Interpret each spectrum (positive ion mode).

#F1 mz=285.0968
169.0497=100 <C8H9O4+> / 167.0701=51 <C9H11O3+> / 285.0964=45 <C13H17O7+ (precursor)> / 153.0548=45 <C8H9O3+> / 170.0578=44 <C8H10O4+•> / 207.0659=37 <C11H11O4+ (loss of C2H6O3)> / 235.0598=32 <C12H11O5+ (loss of CH6O2)> / 187.0283=26 / 205.0385=18 / 99.0442=17 <C5H7O2+> / 172.9520=12 / 101.0233=12 <C4H5O3+> / 125.0600=11 <C7H9O2+> / 175.0408=9 / 141.0550=9 <C7H9O3+> / 164.9205=8 / 193.0494=8 <C10H9O4+ (loss of C3H8O3)> / 190.9631=8 / 109.0288=7 <C6H5O2+> / 184.0127=6 / 83.0851=5 <C6H11+> / 58.9747=5 / 54.9042=5 / 57.9457=5
Result: Ion formula probably C13H17O7+. This ion alone may not settle the call. Estimated probability 0.61. Elutes at 0.6 min.

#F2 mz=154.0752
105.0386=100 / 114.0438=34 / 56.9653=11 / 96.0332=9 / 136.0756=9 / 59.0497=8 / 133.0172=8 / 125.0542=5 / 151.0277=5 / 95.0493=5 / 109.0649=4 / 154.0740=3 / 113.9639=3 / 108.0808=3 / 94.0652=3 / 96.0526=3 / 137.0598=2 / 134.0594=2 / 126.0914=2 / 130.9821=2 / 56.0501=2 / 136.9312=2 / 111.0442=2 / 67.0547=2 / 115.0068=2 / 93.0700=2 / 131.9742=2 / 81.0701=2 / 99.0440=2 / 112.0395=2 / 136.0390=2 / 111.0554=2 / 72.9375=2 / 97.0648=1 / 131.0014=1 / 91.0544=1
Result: Small ions: 59.0497 C3H7O+. Elutes at 0.6 min.

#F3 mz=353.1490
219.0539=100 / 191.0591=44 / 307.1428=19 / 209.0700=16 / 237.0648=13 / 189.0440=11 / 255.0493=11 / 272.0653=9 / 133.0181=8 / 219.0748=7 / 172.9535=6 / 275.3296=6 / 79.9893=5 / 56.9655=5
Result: Mass differences fit CH2O2 to 307.1428. Ranked ion formulas (unconfirmed): C16H27NaO5P+ (score 0.47, explains 70%). Elutes at 0.6 min.

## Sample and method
Source: Homo sapiens
Acquired on: Q Exactive
Time: day 16
Method: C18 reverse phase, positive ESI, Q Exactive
Treatment: bacteriophage therapy with antibiotics
Extract: methanol-water (4:1)
Clinical group: Staphylococcus aureus device infection
Material: saliva swab
Study: Bacteriophage
